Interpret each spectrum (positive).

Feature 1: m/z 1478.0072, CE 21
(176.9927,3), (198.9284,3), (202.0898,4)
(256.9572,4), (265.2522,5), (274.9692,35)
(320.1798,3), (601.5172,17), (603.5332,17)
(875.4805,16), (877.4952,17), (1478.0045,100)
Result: Tentatively the lipid CL 72:5 (C81H148O17P2, [M+Na]+). Retention 10.7 min.

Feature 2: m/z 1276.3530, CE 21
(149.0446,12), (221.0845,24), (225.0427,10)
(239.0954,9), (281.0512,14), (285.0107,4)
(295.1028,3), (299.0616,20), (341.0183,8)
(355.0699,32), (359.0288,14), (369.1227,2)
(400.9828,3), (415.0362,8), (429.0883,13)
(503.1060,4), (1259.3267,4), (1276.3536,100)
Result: Mass differences fit NH3 to 1259.3267. Retention 10.7 min.

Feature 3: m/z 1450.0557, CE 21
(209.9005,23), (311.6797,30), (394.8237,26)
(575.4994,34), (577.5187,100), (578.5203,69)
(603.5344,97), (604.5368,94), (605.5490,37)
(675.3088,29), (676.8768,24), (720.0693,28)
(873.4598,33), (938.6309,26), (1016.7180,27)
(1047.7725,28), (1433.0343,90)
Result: The ion is C79H152NO17P2+. The selected precursor is its M+1 isotope peak. Retention 10.8 min.

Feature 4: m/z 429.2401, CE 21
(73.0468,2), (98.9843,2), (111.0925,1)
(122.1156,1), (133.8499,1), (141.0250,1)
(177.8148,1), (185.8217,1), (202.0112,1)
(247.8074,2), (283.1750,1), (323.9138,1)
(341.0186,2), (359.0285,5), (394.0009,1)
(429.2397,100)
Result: Reads as siloxane background ion. This scan alone may not settle the call. Confidence 0.93. Retention 10.9 min.

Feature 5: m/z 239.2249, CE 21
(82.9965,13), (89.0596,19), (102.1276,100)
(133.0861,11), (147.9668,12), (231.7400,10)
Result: No annotation. Retention 11.0 min.

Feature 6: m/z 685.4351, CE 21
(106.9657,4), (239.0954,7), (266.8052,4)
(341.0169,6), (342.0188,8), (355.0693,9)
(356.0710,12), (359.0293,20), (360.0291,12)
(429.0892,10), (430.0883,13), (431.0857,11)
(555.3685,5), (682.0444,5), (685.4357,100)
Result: Reads as siloxane background ion. Confidence 0.95. Retention 11.1 min.

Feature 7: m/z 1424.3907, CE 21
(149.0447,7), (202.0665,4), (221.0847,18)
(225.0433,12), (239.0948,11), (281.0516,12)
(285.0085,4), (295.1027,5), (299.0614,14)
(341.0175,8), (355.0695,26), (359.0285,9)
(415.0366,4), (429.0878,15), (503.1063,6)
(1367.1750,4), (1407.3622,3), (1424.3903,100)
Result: Mass differences fit NH3 to 1407.3622. Retention 11.3 min.

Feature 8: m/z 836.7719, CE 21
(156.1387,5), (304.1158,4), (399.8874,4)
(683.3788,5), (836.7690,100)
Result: Tentative composition C52H102NO6+. This scan alone may not settle the call. Retention 11.3 min.

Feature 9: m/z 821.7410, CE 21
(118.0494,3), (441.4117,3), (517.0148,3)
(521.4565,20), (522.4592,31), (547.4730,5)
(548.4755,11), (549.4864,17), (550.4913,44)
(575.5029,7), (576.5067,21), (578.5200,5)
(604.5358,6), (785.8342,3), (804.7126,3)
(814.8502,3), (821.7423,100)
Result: Tentative composition C51H98NO6+. The selected precursor is its M+1 isotope peak. Retention 11.4 min.

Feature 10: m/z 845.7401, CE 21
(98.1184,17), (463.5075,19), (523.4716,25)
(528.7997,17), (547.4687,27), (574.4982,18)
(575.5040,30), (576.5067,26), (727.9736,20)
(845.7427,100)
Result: Tentative composition C53H98NO6+. The selected precursor is its M+1 isotope peak. Retention 11.5 min.

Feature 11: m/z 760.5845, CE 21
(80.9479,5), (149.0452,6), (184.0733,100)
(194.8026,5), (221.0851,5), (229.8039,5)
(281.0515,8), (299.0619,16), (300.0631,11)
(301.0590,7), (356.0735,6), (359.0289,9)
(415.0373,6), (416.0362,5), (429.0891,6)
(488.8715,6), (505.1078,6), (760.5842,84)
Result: Likely formula C42H82NO8P ([M+H]+, ion C42H83NO8P+). Confidence 0.85. The spectrum may be mixed. Retention 11.5 min.
Peak formulas, by exact mass: 760.5842 = precursor; 184.0733 = C5H15NO4P+; 149.0452 = C5H9O5+

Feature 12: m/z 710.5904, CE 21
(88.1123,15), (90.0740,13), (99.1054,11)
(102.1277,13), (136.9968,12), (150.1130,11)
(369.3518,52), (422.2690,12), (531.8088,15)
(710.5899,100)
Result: Unknown. Retention 11.6 min.

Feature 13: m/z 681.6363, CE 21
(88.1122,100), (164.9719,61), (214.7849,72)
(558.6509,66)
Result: Reads as inorganic or metal-containing ion. Confidence 0.65. The spectrum may be mixed. Retention 11.6 min.

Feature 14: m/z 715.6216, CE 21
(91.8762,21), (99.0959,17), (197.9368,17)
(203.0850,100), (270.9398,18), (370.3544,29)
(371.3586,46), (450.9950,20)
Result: Tentative composition C49H80NO2+. The selected precursor is its M+1 isotope peak. Retention 11.8 min.

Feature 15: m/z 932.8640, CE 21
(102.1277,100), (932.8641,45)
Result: Tentative composition C59H114NO6+. Confidence 0.54. Retention 11.8 min.

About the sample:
Organism or sample type: Homo sapiens; human cytomegalovirus
Instrument: Thermo Orbitrap Exploris 240
Sample: method: positive mode, reversed phase C18; material: cultured primary fibroblast cells; strain: primary human foreskin fibroblasts (HFF); time: 72 hours post infection; treatment: HCMV infection with vehicle (water); sample source: Primary human fibroblast cells (HFF)
Data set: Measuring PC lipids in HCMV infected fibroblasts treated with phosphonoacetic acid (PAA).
